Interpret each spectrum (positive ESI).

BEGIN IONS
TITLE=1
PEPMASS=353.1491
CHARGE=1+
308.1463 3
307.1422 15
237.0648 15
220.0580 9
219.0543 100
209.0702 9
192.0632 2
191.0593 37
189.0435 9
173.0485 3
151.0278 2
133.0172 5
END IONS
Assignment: Candidate ion formulas, none certain: C12H25N4O6S+ 0.19. It comes off at 0.7 min.

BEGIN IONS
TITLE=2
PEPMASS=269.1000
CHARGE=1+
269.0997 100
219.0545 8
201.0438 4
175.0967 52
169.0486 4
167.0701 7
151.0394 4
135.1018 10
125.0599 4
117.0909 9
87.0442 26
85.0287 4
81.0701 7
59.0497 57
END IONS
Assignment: Best ion formula, uncertain: C11H18NaO6+. A better scan would help confirm this. Confidence 0.74. It comes off at 0.7 min.
Annotated peaks: 269.0997: C11H18NaO6+ (precursor) | 175.0967: C8H15O4+ loss of C3H3NaO2 | 167.0701: C9H11O3+ | 151.0394: C8H7O3+ | 135.1018: C6H15O3+ | 125.0599: C7H9O2+ | 117.0909: C6H13O2+ | 87.0442: C4H7O2+ | 85.0287: C4H5O2+ | 81.0701: C6H9+ | 59.0497: C3H7O+

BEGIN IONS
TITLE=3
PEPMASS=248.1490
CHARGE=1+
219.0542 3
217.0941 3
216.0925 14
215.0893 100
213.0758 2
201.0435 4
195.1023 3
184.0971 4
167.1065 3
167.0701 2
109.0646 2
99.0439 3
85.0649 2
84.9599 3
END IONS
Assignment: Likely formula C11H18O5 ([M+NH4]+, ion C11H22NO5+). Some main peaks are unassigned, so the spectrum may be mixed. It comes off at 0.7 min.

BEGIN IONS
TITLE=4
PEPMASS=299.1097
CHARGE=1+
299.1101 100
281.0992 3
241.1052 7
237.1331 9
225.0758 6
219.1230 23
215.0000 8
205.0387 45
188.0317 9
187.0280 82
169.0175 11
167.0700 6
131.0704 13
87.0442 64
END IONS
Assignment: Best ion formula, uncertain: C12H20NaO7+. A better scan would help confirm this. It comes off at 0.7 min.

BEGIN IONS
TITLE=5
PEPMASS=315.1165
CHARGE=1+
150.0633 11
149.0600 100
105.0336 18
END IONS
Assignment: Best ion formula, uncertain: C11H20N2NaO7+. This ion alone may not settle the call. Confidence 0.76. It comes off at 0.7 min.
Annotated peaks: 149.0600: C9H9O2+ | 105.0336: C7H5O+

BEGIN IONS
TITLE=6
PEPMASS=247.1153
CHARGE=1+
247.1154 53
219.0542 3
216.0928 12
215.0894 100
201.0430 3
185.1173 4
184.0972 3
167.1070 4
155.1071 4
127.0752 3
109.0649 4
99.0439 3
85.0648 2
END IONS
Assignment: Best ion formula, uncertain: C9H20NaO6+. A better scan would help confirm this. Confidence 0.77. It comes off at 0.7 min.
Annotated peaks: 247.1154: C9H20NaO6+ (precursor) | 215.0894: C8H16NaO5+ loss of CH4O | 155.1071: C9H15O2+ loss of H5NaO4

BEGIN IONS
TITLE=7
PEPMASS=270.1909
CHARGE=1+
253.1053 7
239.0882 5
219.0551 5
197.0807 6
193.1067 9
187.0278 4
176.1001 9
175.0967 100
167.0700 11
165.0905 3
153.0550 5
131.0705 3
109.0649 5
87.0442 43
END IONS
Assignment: Best ion formula, uncertain: C11H28NO6+. Confidence 0.65. It comes off at 0.7 min.
Annotated peaks: 193.1067: C8H17O5+ loss of C3H11NO | 175.0967: C8H15O4+ loss of C3H13NO2 | 109.0649: C7H9O+ | 87.0442: C4H7O2+

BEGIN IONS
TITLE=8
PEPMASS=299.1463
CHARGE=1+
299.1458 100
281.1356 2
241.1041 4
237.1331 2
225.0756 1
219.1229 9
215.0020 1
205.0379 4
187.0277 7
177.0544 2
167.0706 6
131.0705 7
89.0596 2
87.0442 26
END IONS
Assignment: Best ion formula, uncertain: C13H24NaO6+. A better scan would help confirm this. Confidence 0.82. It comes off at 0.7 min.
Annotated peaks: 299.1458: C13H24NaO6+ (precursor) | 281.1356: C13H22NaO5+ loss of H2O | 241.1041: C10H18NaO5+ loss of C3H6O | 237.1331: C10H21O6+ loss of C3H3Na | 219.1229: C10H19O5+ loss of C3H5NaO | 131.0705: C6H11O3+ | 89.0596: C4H9O2+ | 87.0442: C4H7O2+

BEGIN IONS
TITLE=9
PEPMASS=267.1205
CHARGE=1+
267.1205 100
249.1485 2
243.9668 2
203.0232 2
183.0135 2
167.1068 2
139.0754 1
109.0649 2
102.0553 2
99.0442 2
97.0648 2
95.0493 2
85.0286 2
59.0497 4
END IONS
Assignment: Likely formula C12H20O5 ([M+Na]+, ion C12H20NaO5+). A better scan would help confirm this. Confidence 0.75. It comes off at 0.7 min.
Annotated peaks: 267.1205: C12H20NaO5+ (precursor) | 167.1068: C10H15O2+ | 139.0754: C8H11O2+ | 109.0649: C7H9O+ | 99.0442: C5H7O2+ | 97.0648: C6H9O+ | 95.0493: C6H7O+ | 85.0286: C4H5O2+ | 59.0497: C3H7O+

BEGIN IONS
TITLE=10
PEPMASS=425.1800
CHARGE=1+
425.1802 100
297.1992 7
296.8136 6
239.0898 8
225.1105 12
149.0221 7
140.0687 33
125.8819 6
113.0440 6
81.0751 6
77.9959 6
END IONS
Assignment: Best ion formula, uncertain: C19H30NaO9+. This ion alone may not settle the call. It comes off at 0.7 min.

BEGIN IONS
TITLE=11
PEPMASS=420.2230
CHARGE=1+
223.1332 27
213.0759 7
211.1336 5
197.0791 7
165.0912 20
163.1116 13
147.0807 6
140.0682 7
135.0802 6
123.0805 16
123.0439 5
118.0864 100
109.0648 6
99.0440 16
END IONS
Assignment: The ion is C19H34NO9+. A better scan would help confirm this. Confidence 0.95. It comes off at 0.7 min.
Annotated peaks: 223.1332: C13H19O3+ | 213.0759: C10H13O5+ | 211.1336: C12H19O3+ | 165.0912: C10H13O2+ | 163.1116: C11H15O+ | 147.0807: C10H11O+ | 135.0802: C9H11O+ | 123.0439: C7H7O2+ | 109.0648: C7H9O+ | 99.0440: C5H7O2+

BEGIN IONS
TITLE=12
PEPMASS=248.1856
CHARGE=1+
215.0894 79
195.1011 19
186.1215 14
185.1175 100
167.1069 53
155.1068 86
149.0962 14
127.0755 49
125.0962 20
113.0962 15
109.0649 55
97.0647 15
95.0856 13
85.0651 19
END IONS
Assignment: Likely formula C12H22O4 ([M+NH4]+, ion C12H26NO4+). Confidence 0.80. It comes off at 0.7 min.
Annotated peaks: 185.1175: C10H17O3+ loss of C2H9NO | 167.1069: C10H15O2+ loss of C2H11NO2 | 155.1068: C9H15O2+ loss of C3H11NO2 | 149.0962: C10H13O+ loss of C2H13NO3 | 127.0755: C7H11O2+ | 125.0962: C8H13O+ | 113.0962: C7H13O+ | 109.0649: C7H9O+ | 97.0647: C6H9O+ | 95.0856: C7H11+ | 85.0651: C5H9O+

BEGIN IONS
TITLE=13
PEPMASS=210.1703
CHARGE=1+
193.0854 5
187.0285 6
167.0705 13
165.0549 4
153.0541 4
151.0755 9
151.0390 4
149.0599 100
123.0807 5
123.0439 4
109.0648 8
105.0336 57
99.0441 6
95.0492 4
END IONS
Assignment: Best ion formula, uncertain: C9H24NO4+. The call may need more than this one scan. Some main peaks are unassigned, so the spectrum may be mixed. It comes off at 0.7 min.

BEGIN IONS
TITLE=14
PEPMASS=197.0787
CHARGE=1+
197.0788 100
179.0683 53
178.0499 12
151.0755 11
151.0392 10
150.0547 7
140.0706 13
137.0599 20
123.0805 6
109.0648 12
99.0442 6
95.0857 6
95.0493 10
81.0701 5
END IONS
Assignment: Likely formula C8H14O4 ([M+Na]+, ion C8H14NaO4+). Confidence 0.77. It comes off at 0.7 min.
Annotated peaks: 197.0788: C8H14NaO4+ (precursor) | 179.0683: C8H12NaO3+ loss of H2O | 137.0599: C8H9O2+ loss of H5NaO2 | 109.0648: C7H9O+ loss of CH5NaO3 | 99.0442: C5H7O2+ loss of C3H7NaO2 | 95.0857: C7H11+ | 95.0493: C6H7O+ | 81.0701: C6H9+

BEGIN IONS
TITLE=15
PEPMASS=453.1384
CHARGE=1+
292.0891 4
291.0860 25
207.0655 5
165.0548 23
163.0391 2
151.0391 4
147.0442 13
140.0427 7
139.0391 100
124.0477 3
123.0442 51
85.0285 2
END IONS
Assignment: [M+H]+ of C21H24O11; a weak lead is Catechin 7-O-glucopyranoside, OCC1OC(Oc2cc(O)c3c(c2)OC(c2ccc(O)c(O)c2)C(O)C3)C(O)C(O)C1O or something close to it. Confidence 0.50. It comes off at 0.7 min.
Annotated peaks: 291.0860: C15H15O6+ | 207.0655: C11H11O4+ | 165.0548: C9H9O3+ | 151.0391: C8H7O3+ | 147.0442: C9H7O2+ | 139.0391: C7H7O3+ | 123.0442: C7H7O2+
Structure candidates for C21H24O11 [M+H]+, most likely first: Catechin 7-O-glucopyranoside, OCC1OC(Oc2cc(O)c3c(c2)OC(c2ccc(O)c(O)c2)C(O)C3)C(O)C(O)C1O, p=0.50 | Catechin-5-O-glucoside, OCC1OC(Oc2cc(O)cc3c2CC(O)C(c2ccc(O)c(O)c2)O3)C(O)C(O)C1O, p=0.17 | Catechin 4'-O-glucopyranoside, OCC1OC(Oc2ccc(C3Oc4cc(O)cc(O)c4CC3O)cc2O)C(O)C(O)C1O, p=0.07 | Catechin 3'-glucoside, OCC1OC(Oc2cc(C3Oc4cc(O)cc(O)c4CC3O)ccc2O)C(O)C(O)C1O, p=0.05 | other, p=0.21

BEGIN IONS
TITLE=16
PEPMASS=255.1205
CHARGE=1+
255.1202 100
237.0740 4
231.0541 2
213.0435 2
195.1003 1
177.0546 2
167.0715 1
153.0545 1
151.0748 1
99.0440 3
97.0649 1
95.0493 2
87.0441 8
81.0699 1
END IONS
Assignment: Likely formula C11H20O5 ([M+Na]+, ion C11H20NaO5+). A better scan would help confirm this. Confidence 0.77. It comes off at 0.8 min.
Annotated peaks: 255.1202: C11H20NaO5+ (precursor) | 195.1003: C9H16NaO3+ loss of C2H4O2 | 167.0715: C9H11O3+ loss of C2H9NaO2 | 153.0545: C8H9O3+ | 151.0748: C9H11O2+ | 99.0440: C5H7O2+ | 97.0649: C6H9O+ | 95.0493: C6H7O+ | 87.0441: C4H7O2+ | 81.0699: C6H9+

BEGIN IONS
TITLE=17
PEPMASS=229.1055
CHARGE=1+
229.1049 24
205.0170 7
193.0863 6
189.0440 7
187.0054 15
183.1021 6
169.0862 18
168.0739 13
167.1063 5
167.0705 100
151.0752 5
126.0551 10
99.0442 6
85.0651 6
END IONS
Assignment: Best ion formula, uncertain: C9H18NaO5+. A better scan would help confirm this. It comes off at 0.8 min.

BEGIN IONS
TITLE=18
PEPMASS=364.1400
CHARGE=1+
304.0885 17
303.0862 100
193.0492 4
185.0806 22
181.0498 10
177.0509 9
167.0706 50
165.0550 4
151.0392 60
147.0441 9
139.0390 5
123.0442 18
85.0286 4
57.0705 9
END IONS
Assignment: Best ion formula, uncertain: C18H22NO7+. Confidence 0.53. It comes off at 0.8 min.
Annotated peaks: 303.0862: C16H15O6+ loss of C2H7NO | 185.0806: C9H13O4+ | 181.0498: C9H9O4+ | 167.0706: C9H11O3+ | 151.0392: C8H7O3+ | 147.0441: C9H7O2+ | 139.0390: C7H7O3+ | 123.0442: C7H7O2+ | 85.0286: C4H5O2+ | 57.0705: C4H9+

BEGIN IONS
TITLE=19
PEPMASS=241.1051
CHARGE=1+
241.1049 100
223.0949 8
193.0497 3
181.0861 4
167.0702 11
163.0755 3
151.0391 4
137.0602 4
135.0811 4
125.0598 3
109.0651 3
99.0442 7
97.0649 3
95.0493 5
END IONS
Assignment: Best ion formula, uncertain: C10H18NaO5+. This ion alone may not settle the call. Confidence 0.90. It comes off at 0.8 min.
Annotated peaks: 241.1049: C10H18NaO5+ (precursor) | 223.0949: C10H16NaO4+ loss of H2O | 181.0861: C10H13O3+ loss of H5NaO2 | 167.0702: C9H11O3+ loss of CH7NaO2 | 163.0755: C10H11O2+ loss of H7NaO3 | 137.0602: C8H9O2+ | 135.0811: C9H11O+ | 125.0598: C7H9O2+ | 109.0651: C7H9O+ | 99.0442: C5H7O2+ | 97.0649: C6H9O+ | 95.0493: C6H7O+

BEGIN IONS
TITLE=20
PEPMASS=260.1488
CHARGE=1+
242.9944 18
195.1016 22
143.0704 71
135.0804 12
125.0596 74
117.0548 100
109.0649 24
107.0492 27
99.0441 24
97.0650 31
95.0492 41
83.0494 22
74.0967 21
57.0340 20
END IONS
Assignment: Best ion formula, uncertain: C12H22NO5+. Confidence 0.83. It comes off at 0.8 min.
Annotated peaks: 195.1016: C11H15O3+ loss of CH7NO2 | 143.0704: C7H11O3+ | 135.0804: C9H11O+ | 125.0596: C7H9O2+ | 117.0548: C5H9O3+ | 109.0649: C7H9O+ | 107.0492: C7H7O+ | 99.0441: C5H7O2+ | 97.0650: C6H9O+ | 95.0492: C6H7O+ | 83.0494: C5H7O+ | 57.0340: C3H5O+

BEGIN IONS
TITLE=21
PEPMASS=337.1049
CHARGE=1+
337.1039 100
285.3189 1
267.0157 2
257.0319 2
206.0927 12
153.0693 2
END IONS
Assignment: Best ion formula, uncertain: C18H18NaO5+. A better scan would help confirm this. It comes off at 0.8 min.

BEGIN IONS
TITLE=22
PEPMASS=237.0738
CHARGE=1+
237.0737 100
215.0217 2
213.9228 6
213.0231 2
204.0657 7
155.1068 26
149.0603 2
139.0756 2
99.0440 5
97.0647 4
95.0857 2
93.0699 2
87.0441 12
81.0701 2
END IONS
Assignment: Best ion formula, uncertain: C10H14NaO5+. A better scan would help confirm this. It comes off at 0.8 min.

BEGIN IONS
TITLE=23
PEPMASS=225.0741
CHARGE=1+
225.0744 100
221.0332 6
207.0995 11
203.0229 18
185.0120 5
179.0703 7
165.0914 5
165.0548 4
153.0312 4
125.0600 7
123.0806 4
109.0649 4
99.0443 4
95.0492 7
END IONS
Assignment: Best ion formula, uncertain: C9H14NaO5+. A better scan would help confirm this. It comes off at 0.8 min.

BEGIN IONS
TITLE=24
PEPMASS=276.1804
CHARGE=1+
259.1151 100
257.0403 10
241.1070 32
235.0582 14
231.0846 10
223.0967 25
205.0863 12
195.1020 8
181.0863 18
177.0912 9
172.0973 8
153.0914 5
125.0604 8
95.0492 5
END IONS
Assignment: The ion is C13H26NO5+. This ion alone may not settle the call. Some main peaks are unassigned, so the spectrum may be mixed. It comes off at 0.8 min.

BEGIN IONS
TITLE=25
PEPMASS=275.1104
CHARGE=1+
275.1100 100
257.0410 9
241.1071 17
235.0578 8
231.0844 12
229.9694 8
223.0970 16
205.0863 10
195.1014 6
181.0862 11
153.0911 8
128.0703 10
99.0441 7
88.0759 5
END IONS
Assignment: Reads as calcium adduct ion (CaC10H23N2O2S+). Confidence 0.52. It comes off at 0.8 min.

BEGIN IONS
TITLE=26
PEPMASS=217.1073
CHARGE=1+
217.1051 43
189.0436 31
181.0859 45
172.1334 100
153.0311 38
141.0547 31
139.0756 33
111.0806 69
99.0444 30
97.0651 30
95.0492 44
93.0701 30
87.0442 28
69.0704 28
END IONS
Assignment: Best ion formula, uncertain: C10H17O5+. A better scan would help confirm this. Confidence 0.77. It comes off at 0.9 min.
Annotated peaks: 217.1051: C10H17O5+ (precursor) | 181.0859: C10H13O3+ loss of 2 H2O | 141.0547: C7H9O3+ loss of C3H8O2 | 139.0756: C8H11O2+ loss of C2H6O3 | 111.0806: C7H11O+ | 99.0444: C5H7O2+ | 97.0651: C6H9O+ | 95.0492: C6H7O+ | 93.0701: C7H9+ | 87.0442: C4H7O2+ | 69.0704: C5H9+

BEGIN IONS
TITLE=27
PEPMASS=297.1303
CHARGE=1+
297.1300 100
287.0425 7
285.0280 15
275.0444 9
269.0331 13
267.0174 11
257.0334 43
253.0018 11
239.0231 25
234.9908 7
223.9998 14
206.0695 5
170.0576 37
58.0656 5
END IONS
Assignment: Small ions: 58.0656 C3H8N+. It comes off at 0.9 min.

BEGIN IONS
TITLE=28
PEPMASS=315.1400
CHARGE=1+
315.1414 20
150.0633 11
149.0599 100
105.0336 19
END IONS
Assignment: Candidate ion formulas, none certain: C10H23N2O9+ 0.11. It comes off at 0.9 min.

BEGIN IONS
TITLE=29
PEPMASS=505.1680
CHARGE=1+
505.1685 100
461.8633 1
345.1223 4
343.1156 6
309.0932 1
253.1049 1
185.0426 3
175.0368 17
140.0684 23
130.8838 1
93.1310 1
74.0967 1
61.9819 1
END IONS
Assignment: Best ion formula, uncertain: C23H30NaO11+. It comes off at 0.9 min.

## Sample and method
Organism: Homo sapiens
Acquired on: Q Exactive
Extract: ethanol-water (9:1)
Material: oral cavity swab
Time: day 3
Method: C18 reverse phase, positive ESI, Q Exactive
Tags: SEED, untargeted metabolomics, fecal
